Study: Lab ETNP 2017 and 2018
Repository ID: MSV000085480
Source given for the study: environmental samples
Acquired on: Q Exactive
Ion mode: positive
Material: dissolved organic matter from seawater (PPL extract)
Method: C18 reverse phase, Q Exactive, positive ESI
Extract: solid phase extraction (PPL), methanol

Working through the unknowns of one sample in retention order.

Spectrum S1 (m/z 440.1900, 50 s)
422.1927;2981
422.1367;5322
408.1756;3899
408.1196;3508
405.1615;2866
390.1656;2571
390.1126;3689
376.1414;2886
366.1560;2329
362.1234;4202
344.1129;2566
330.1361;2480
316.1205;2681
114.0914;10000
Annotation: Fragments with one fitting formula: 114.0914 C6H12NO+. No formula scored well. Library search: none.

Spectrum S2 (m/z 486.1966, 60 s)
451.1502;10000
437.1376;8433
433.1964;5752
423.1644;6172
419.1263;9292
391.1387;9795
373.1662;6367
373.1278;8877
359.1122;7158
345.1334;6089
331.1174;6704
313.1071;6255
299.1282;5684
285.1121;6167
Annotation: C22H32NO11+; most likely C22H28O11 as [M+NH4]+. No structure assigned. (p = 0.95).
Peaks:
345.1334 C19H21O6+
359.1122 C19H19O7+
373.1278 C20H21O7+
391.1387 C20H23O8+
423.1644 C21H27O9+

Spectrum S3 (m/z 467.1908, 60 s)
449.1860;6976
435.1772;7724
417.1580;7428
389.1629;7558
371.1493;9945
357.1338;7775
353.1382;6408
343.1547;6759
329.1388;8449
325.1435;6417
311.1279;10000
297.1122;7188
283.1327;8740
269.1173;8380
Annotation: C23H31O10+; most likely C23H30O10 as [M+H]+. No structure assigned. (p = 0.84).
Peaks:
269.1173 C17H17O3+
283.1327 C18H19O3+
325.1435 C20H21O4+
329.1388 C19H21O5+
343.1547 C20H23O5+
353.1382 C21H21O5+
357.1338 C20H21O6+
371.1493 C21H23O6+

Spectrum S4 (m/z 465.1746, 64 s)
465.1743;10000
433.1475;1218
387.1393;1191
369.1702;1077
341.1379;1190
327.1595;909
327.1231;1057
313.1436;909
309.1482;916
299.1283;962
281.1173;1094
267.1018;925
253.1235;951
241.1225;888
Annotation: Ion formula probably C23H29O10+. (p = 0.59).
Peaks:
241.1225 C16H17O2+
267.1018 C17H15O3+
281.1173 C18H17O3+
299.1283 C18H19O4+
309.1482 C20H21O3+
313.1436 C19H21O4+
327.1231 C19H19O5+
327.1595 C20H23O4+
341.1379 C20H21O5+
369.1702 C22H25O5+
433.1475 C22H25O9+
465.1743 C23H29O10+ (precursor)

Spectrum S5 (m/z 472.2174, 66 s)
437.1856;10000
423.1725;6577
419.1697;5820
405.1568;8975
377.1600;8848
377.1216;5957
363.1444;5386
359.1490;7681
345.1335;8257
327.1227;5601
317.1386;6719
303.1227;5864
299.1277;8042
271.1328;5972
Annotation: Composition C22H34NO10+; not identified further.

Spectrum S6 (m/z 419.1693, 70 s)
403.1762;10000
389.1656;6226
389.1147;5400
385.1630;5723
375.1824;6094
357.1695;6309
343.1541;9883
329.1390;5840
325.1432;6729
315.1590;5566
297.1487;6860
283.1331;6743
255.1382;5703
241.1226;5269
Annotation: Probably not a sample metabolite as such: calcium adduct ion, CaC16H31N2O8+. (p = 0.70)

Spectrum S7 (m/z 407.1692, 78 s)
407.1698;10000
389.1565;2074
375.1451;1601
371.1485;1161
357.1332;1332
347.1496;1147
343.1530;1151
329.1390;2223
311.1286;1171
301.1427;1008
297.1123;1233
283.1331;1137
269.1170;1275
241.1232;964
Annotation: C21H27O8+; most likely C21H26O8 as [M+H]+. No structure assigned. (p = 0.83).
Peaks:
241.1232 C16H17O2+
269.1170 C17H17O3+
283.1331 C18H19O3+
297.1123 C18H17O4+
301.1427 C18H21O4+
311.1286 C19H19O4+
329.1390 C19H21O5+
343.1530 C20H23O5+
347.1496 C19H23O6+
357.1332 C20H21O6+
371.1485 C21H23O6+
375.1451 C20H23O7+
407.1698 C21H27O8+ (precursor)
Ranked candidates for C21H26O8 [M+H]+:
Ailantinol A, COC(=O)C(C)C1CC(=O)OC2CC3C(C)=CC(=O)C(O)C3(C)C3C(=O)OCC213 (0.06)
COC(=O)CC1C(C)C(=O)OC2CC3C(C)=CC(=O)C(O)C3(C)C3C(=O)OCC213 (0.05)
COC(=O)C(C)=C1CCC23C4CC(C(C)(C)C)C25C(OC(=O)C5O)OC13C(=O)O4 (0.04)
none of these (0.85)

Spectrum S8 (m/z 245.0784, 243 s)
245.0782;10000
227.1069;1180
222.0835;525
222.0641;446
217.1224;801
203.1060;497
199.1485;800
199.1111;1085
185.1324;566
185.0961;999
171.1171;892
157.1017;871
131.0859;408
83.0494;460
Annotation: Ion formula probably C12H14NaO4+. The call may need more than this one scan.
